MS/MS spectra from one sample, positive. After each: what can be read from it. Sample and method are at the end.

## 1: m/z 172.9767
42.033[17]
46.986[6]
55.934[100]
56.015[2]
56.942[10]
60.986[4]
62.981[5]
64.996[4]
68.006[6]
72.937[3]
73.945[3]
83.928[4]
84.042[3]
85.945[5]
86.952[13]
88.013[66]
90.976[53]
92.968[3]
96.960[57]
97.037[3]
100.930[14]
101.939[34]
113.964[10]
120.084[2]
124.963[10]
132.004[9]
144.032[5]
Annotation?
Reads as inorganic or metal-containing ion. RT 2.2 min.

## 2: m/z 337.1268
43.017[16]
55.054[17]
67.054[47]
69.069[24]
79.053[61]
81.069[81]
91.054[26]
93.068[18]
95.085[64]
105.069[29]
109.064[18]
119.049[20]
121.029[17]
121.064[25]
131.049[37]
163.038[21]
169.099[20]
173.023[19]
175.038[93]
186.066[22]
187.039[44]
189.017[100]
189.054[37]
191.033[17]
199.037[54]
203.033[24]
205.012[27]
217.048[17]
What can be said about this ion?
Reads as metal adduct ion. RT 2.2 min.

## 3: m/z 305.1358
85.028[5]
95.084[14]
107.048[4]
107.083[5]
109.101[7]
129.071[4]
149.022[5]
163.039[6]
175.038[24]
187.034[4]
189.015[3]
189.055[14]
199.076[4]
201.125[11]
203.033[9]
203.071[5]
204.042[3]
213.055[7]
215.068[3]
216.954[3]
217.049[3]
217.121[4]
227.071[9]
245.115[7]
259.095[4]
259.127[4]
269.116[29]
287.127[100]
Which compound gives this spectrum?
Best ion formula, uncertain: C17H21O5+. Another ion of the same compound would help confirm this. RT 2.1 min.
Annotated peaks: m/z 287.127 C17H19O4+ (H2O lost); m/z 269.116 C17H17O3+ (2 H2O lost); m/z 245.115 C15H17O3+ (C2H4O2 lost); m/z 227.071 C14H11O3+ (C3H10O2 lost); m/z 217.121 C14H17O2+ (C3H4O3 lost); m/z 203.071 C12H11O3+; m/z 203.033 C11H7O4+; m/z 201.125 C14H17O+; m/z 189.055 C11H9O3+; m/z 175.038 C10H7O3+; m/z 163.039 C9H7O3+; m/z 149.022 C8H5O3+; m/z 109.101 C8H13+; m/z 95.084 C7H11+; m/z 85.028 C4H5O2+

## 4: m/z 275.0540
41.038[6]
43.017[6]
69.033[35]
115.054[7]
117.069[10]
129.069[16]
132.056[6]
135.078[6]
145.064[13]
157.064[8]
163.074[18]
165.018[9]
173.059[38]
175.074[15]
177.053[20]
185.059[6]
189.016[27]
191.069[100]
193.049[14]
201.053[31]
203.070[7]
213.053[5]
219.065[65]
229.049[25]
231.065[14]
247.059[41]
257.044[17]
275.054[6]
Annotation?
Reads as metal adduct ion. RT 1.6 min.

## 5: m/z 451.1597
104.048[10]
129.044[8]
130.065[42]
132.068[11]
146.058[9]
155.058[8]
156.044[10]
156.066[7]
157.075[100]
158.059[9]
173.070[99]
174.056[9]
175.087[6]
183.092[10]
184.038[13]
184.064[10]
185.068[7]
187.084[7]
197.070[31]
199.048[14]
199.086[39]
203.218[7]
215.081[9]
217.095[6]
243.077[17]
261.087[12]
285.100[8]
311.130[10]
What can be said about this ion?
Ion C23H23N4O6+, likely [M+H]+ of C23H22N4O6; structure open. RT 2.0 min.
Annotated peaks: m/z 243.077 C13H11N2O3+; m/z 215.081 C12H11N2O2+; m/z 199.086 C12H11N2O+; m/z 199.048 C11H7N2O2+; m/z 197.070 C12H9N2O+; m/z 184.038 C11H6NO2+; m/z 183.092 C12H11N2+; m/z 175.087 C10H11N2O+; m/z 174.056 C10H8NO2+; m/z 173.070 C10H9N2O+; m/z 158.059 C10H8NO+; m/z 157.075 C10H9N2+; m/z 156.066 C7H10NO3+; m/z 156.044 C10H6NO+; m/z 130.065 C9H8N+; m/z 129.044 C8H5N2+; m/z 104.048 C7H6N+

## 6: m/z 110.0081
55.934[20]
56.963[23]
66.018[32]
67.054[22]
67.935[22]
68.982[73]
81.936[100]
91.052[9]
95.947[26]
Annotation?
Reads as inorganic or metal-containing ion. RT 1.8 min.

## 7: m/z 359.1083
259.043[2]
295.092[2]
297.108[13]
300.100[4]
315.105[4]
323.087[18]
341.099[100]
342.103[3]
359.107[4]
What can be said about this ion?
Best ion formula, uncertain: C17H20NaO7+. RT 2.2 min.
Annotated peaks: m/z 359.107 C17H20NaO7+ (precursor); m/z 341.099 C17H18NaO6+ (H2O lost); m/z 297.108 C16H18NaO4+ (CH2O3 lost)

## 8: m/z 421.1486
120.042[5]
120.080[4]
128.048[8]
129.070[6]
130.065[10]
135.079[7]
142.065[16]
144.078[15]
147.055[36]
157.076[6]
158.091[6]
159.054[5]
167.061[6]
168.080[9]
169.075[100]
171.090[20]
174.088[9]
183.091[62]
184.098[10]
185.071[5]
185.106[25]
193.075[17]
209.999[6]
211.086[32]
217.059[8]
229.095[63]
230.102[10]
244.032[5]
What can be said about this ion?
Tentatively Fumigatoside F, CC1NC2N(C1=O)c1ccccc1C2(O)CC(C(=O)O)n1cnc2ccccc2c1=O (C22H20N4O5, [M+H]+). This scan alone may not settle the call. RT 2.1 min.
Structure candidates for C22H20N4O5 [M+H]+, most likely first: 0.61 Fumigatoside F, CC1NC2N(C1=O)c1ccccc1C2(O)CC(C(=O)O)n1cnc2ccccc2c1=O; 0.39 none of these
Annotated peaks: m/z 244.032 C11H6N3O4+; m/z 217.059 C11H9N2O3+; m/z 211.086 C13H11N2O+; m/z 193.075 C13H9N2+; m/z 185.106 C12H13N2+; m/z 185.071 C11H9N2O+; m/z 184.098 C9H14NO3+; m/z 183.091 C12H11N2+; m/z 171.090 C11H11N2+; m/z 169.075 C11H9N2+; m/z 168.080 C12H10N+; m/z 167.061 C11H7N2+; m/z 159.054 C9H7N2O+; m/z 158.091 C6H12N3O2+; m/z 157.076 C10H9N2+; m/z 147.055 C8H7N2O+; m/z 142.065 C10H8N+; m/z 135.079 C9H11O+; m/z 130.065 C9H8N+; m/z 129.070 C10H9+; m/z 128.048 C9H6N+; m/z 120.080 C8H10N+

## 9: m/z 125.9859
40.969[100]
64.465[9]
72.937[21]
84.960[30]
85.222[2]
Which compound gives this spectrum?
Reads as inorganic or metal-containing ion. This scan alone may not settle the call. RT 1.7 min.

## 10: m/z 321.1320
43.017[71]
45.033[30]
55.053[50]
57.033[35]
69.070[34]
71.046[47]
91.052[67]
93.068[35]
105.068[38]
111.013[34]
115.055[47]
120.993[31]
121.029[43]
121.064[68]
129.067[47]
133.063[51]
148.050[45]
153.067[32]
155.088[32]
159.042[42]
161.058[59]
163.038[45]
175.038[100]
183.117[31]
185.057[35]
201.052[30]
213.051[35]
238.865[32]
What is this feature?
Best ion formula, uncertain: C17H21O6+. RT 2.3 min.
Annotated peaks: m/z 201.052 C12H9O3+; m/z 185.057 C12H9O2+; m/z 183.117 C14H15+; m/z 175.038 C10H7O3+; m/z 163.038 C9H7O3+; m/z 161.058 C10H9O2+; m/z 159.042 C10H7O2+; m/z 133.063 C9H9O+; m/z 121.064 C8H9O+; m/z 121.029 C7H5O2+; m/z 115.055 C9H7+; m/z 105.068 C8H9+; m/z 93.068 C7H9+; m/z 91.052 C7H7+; m/z 69.070 C5H9+; m/z 57.033 C3H5O+; m/z 55.053 C4H7+; m/z 45.033 C2H5O+; m/z 43.017 C2H3O+

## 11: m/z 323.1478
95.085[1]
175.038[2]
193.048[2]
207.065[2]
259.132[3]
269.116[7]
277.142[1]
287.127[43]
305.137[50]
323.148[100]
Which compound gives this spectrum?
Ion C17H23O6+, likely [M+H]+ of C17H22O6; structure open. RT 2.2 min.
Annotated peaks: m/z 323.148 C17H23O6+ (precursor); m/z 305.137 C17H21O5+ (H2O lost); m/z 287.127 C17H19O4+ (2 H2O lost); m/z 269.116 C17H17O3+ (3 H2O lost); m/z 259.132 C16H19O3+ (CH2O2 + H2O lost); m/z 193.048 C10H9O4+; m/z 175.038 C10H7O3+

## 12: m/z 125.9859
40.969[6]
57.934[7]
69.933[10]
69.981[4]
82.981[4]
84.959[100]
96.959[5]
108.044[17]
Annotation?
Reads as inorganic or metal-containing ion. This scan alone may not settle the call. RT 1.7 min.

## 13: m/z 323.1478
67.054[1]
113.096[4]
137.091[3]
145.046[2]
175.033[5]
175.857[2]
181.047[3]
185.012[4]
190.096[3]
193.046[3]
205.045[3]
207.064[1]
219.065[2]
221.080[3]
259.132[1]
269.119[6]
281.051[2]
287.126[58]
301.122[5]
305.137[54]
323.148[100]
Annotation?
Ion C17H23O6+, likely [M+H]+ of C17H22O6; structure open. RT 1.8 min.
Annotated peaks: m/z 323.148 C17H23O6+ (precursor); m/z 305.137 C17H21O5+ (H2O lost); m/z 287.126 C17H19O4+ (2 H2O lost); m/z 269.119 C17H17O3+ (3 H2O lost); m/z 221.080 C12H13O4+; m/z 181.047 C9H9O4+; m/z 113.096 C7H13O+

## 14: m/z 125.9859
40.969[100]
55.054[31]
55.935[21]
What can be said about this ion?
Reads as inorganic or metal-containing ion. This scan alone may not settle the call. RT 2.1 min.

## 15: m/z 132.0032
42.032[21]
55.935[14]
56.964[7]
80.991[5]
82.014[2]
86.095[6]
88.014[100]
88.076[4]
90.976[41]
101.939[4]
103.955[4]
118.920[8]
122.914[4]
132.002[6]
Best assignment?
Reads as inorganic or metal-containing ion. This scan alone may not settle the call. RT 1.8 min.

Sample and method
Organism: Penicillium atrosanguineum
Instrument: 6545 Q-TOF LC/MS
Study design: Wild type Penicillium species were grown on different media to find what triggers production of the pigment phoenicin. Runs cover several media for P. atrosanguineum, and CY30 versus CY90 media for four species.
Sample: medium: liquid CYA; genotype: wild type; extract: methanol 1:1; time: 11 days; strain: 34669
Study: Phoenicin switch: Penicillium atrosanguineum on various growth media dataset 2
